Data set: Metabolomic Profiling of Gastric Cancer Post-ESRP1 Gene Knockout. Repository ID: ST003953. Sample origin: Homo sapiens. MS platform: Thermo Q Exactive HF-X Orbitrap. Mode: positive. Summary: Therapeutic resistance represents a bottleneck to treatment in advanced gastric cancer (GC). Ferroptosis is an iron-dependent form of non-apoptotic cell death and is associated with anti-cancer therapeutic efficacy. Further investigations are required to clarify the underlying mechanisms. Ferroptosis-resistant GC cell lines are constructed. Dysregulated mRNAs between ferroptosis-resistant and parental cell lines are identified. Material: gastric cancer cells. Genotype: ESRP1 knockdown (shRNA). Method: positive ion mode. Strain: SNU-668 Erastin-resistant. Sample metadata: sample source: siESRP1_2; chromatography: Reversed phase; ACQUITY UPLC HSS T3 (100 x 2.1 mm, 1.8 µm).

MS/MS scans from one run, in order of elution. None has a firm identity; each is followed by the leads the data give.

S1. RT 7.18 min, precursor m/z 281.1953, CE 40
69.0703:100[C5H9+] 83.0859:69[C6H11+] 55.0548:62[C4H7+] 57.0704:56[C4H9+] 97.1014:56[C7H13+] 265.2517:48 81.0702:47[C6H9+] 95.0857:46[C7H11+] 247.2413:43 67.0547:28[C5H7+] 71.0860:28[C5H11+] 135.1166:26[C10H15+] 109.1012:25[C8H13+] 121.1011:23[C9H13+] 93.0701:21[C7H9+] 100.0758:21 111.1170:21[C8H15+] 114.0914:20
Interpretation: Ion formula probably C13H29O6+. Confidence 0.65. The spectrum may be mixed.

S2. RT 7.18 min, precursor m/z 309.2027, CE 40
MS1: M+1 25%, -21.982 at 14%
179.1036:100[C9H16NaO2+] 193.1192:65[C10H18NaO2+] 309.2029:58[precursor] 177.0879:45[C9H14NaO2+] 69.0704:34[C5H9+] 83.0859:27[C6H11+] 293.2843:26 57.0705:24[C4H9+] 55.0548:23[C4H7+] 97.1014:22[C7H13+] 275.2724:19 81.0702:15[C6H9+] 95.0856:15[C7H11+] 96.0559:14 71.0858:11[C5H11+] 303.0631:10 135.1160:10 121.1018:10[C9H13+]
Interpretation: Ion formula probably C16H30NaO4+. This spectrum alone may not be enough to confirm it. Confidence 0.66.

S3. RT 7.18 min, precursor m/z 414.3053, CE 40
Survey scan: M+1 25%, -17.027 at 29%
89.0600:100[C4H9O2+] 119.0854:95[C9H11+] 147.1012:52[C7H15O3+] 59.0497:33[C3H7O+] 205.1429:27[C10H21O4+] 397.2781:16 87.0444:8[C4H7O2+] 263.1848:6 91.0542:5[C7H7+] 165.0872:5 57.0343:4 129.0914:4 103.0758:4 177.0883:4 90.0636:3 398.2817:3
Interpretation: Ion C19H44NO8+, likely [M+NH4]+ of C19H40O8; structure open. Confidence 0.77.

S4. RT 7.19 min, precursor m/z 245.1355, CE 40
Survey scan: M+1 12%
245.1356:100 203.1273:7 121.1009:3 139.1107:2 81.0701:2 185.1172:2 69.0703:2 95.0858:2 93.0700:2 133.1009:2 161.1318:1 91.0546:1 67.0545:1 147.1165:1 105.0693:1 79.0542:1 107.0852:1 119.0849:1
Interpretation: Fragments with one fitting formula: 147.1165 C11H15+, 133.1009 C10H13+, 121.1009 C9H13+, 107.0852 C8H11+, 95.0858 C7H11+, 93.0700 C7H9+, 91.0546 C7H7+, 81.0701 C6H9+, 79.0542 C6H7+, 69.0703 C5H9+, 67.0545 C5H7+.

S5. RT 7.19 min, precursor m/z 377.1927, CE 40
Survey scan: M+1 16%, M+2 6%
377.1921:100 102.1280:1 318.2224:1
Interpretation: The ion is C16H34KO7+. Another ion of the same compound would help confirm this.

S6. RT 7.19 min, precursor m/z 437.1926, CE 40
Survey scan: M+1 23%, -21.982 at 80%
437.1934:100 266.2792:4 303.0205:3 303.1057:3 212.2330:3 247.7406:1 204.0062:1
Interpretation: Ion formula probably C24H30NaO6+. Another ion of the same compound would help confirm this.

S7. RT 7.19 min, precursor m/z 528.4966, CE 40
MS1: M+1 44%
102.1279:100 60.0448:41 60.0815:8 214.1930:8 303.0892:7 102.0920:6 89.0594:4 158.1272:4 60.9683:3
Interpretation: Tentative formulas, best first: C32H66NO4+, score 0.54. Fragments with one fitting formula: 102.1279 C6H16N+, 102.0920 C5H12NO+, 60.0448 C2H6NO+.

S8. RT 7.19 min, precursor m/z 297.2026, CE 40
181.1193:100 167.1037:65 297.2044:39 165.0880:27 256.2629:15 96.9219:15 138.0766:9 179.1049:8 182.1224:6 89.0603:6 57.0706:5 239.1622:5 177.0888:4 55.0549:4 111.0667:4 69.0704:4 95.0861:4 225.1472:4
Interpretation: Fragments with one fitting formula: 89.0603 C4H9O2+.

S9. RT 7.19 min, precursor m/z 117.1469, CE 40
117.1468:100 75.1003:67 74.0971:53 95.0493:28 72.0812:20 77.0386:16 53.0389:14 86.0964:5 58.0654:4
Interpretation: The ion is C7H18N+. What was isolated is the M+1 isotope of that ion.

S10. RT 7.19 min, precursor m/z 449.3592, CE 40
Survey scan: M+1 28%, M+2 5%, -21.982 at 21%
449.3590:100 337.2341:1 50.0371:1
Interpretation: Ion C26H50NaO4+, likely [M+Na]+ of C26H50O4; structure open.

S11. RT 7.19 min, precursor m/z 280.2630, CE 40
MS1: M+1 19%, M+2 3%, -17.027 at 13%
280.2626:100[precursor] 263.2361:63 81.0702:49[C6H9+] 95.0857:48[C7H11+] 69.0703:47[C5H9+] 245.2258:37[C18H29+ loss of H2O + NH3] 55.0548:37[C4H7+] 67.0547:32[C5H7+] 83.0858:32[C6H11+] 109.1013:29[C8H13+] 97.1014:19[C7H13+] 57.0703:15[C4H9+] 123.1165:14[C9H15+] 93.0701:13[C7H9+] 121.1014:12[C9H13+] 133.1008:11[C10H13+] 107.0855:11[C8H11+] 149.1319:10[C11H17+]
Interpretation: The ion is C18H34NO+. Confidence 1.00.

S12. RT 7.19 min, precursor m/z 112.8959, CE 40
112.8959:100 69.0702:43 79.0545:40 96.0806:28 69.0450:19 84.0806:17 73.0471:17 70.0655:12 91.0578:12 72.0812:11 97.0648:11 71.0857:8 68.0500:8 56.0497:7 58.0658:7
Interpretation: No annotation.

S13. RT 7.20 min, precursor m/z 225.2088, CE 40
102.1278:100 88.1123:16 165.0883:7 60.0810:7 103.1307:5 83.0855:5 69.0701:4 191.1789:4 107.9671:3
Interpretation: Fragments with one fitting formula: 102.1278 C6H16N+, 88.1123 C5H14N+, 60.0810 C3H10N+.

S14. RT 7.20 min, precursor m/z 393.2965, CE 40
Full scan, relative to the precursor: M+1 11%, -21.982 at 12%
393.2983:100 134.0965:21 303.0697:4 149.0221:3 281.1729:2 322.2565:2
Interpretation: Fragments with one fitting formula: 134.0965 C9H12N+.

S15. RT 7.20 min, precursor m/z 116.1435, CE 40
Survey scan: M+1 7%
74.0968:100[C4H12N+ loss of C3H6] 116.1433:81[precursor] 70.0655:5 75.1006:4
Interpretation: Ion C7H18N+, likely [M+H]+ of C7H17N; structure open. Class: Organonitrogen compounds. Confidence 0.89.
Candidates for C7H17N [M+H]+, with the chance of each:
- Butylisopropylamine, CCCCNC(C)C, p=0.17
- methanidyl(dipropyl)azanium, [CH2-][NH+](CCC)CCC, p=0.03
- something else, p=0.80

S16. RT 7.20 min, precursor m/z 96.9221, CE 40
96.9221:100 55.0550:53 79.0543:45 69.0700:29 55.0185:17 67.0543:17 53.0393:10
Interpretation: Not annotated.

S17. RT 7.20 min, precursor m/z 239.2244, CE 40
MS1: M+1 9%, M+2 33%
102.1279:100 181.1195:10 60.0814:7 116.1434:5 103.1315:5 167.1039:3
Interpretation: Fragments with one fitting formula: 116.1434 C7H18N+, 102.1279 C6H16N+, 60.0814 C3H10N+.

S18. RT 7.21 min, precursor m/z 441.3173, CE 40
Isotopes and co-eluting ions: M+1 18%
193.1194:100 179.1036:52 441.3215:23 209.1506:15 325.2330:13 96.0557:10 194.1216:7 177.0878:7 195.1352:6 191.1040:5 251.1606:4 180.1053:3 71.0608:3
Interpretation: Tentative formulas, best first: C21H41N6O4+, score 0.10. Fragments with one fitting formula: 96.0557 C4H6N3+.

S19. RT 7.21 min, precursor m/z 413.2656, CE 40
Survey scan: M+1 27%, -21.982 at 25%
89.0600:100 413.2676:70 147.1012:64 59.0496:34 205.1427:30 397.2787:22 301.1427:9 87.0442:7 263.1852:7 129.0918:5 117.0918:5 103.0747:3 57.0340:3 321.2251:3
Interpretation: Tentative formulas, best first: C19H42O7P+, score 0.55. The first would be C19H41O7P as [M+H]+. Assuming C19H42O7P+: fragments: 147.1012 C7H15O3+, 129.0918 C7H13O2+, 117.0918 C6H13O2+, 89.0600 C4H9O2+, 87.0442 C4H7O2+, 59.0496 C3H7O+.

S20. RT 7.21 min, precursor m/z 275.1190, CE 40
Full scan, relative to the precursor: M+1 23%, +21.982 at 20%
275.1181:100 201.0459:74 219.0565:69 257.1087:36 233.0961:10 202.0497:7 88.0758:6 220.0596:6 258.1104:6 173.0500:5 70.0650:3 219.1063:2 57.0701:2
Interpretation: Tentative formulas, best first: C16H20O2P+, score 0.93. The first would be C16H19O2P as [M+H]+. Mass differences fit H2O to 257.1087, C4H8 to 219.0565.

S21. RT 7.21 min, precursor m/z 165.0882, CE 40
165.0884:100[precursor] 80.9482:18 120.0806:18 98.0714:13[C4H8N3+ loss of C2HN3] 69.0453:13[C3H5N2+ loss of C3H4N4] 138.0767:9[C5H8N5+ loss of HCN] 68.0250:9 82.0403:8[C3H4N3+ loss of C3H5N3] 136.0610:7[C5H6N5+ loss of CH3N] 111.0672:7[C4H7N4+ loss of C2H2N2] 123.0667:5[C5H7N4+ loss of CH2N2] 56.0499:5[C3H6N+] 57.0452:5[C2H5N2+] 94.0399:4[C4H4N3+ loss of C2H5N3] 84.0559:4[C3H6N3+ loss of C3H3N3] 67.0547:4 81.0699:4 95.0853:4
Interpretation: Ion formula probably C6H9N6+. This spectrum alone may not be enough to confirm it. Confidence 0.83.

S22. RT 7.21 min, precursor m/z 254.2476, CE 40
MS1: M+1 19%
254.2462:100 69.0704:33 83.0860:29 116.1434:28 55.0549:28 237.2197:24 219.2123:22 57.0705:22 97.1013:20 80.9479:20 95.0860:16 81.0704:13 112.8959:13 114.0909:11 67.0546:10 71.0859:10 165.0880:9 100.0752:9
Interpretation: Tentative formulas, best first: C16H32NO+, score 0.79. Assuming C16H32NO+: main product ions: 116.1434 C7H18N+, 114.0909 C6H12NO+, 100.0752 C5H10NO+, 97.1013 C7H13+, 95.0860 C7H11+, 83.0860 C6H11+, 81.0704 C6H9+, 71.0859 C5H11+, 69.0704 C5H9+, 67.0546 C5H7+, 57.0705 C4H9+, 55.0549 C4H7+. Mass differences fit H2O + NH3 to 219.2123.

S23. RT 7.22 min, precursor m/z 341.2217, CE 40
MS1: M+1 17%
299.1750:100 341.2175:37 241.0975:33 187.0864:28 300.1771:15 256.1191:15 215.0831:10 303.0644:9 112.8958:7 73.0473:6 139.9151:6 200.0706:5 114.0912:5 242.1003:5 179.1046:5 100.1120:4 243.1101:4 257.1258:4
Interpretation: Tentative formulas, best first: C21H29N2O2+, score 0.61. Assuming C21H29N2O2+: peaks explained: 299.1750 C18H23N2O2+, 241.0975 C14H13N2O2+, 200.0706 C12H10NO2+, 187.0864 C11H11N2O+, 114.0912 C6H12NO+, 100.1120 C6H14N+. Mass differences fit C3H6 to 299.1750.

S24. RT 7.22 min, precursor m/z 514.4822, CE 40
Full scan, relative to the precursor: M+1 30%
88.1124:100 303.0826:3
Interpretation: Ion formula probably C31H64NO4+. This scan alone may not settle the call. Confidence 0.80.

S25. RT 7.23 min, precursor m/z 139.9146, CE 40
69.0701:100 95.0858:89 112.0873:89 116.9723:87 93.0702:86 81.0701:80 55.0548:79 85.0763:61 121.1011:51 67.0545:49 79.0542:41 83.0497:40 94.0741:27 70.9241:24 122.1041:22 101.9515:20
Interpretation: Not annotated.
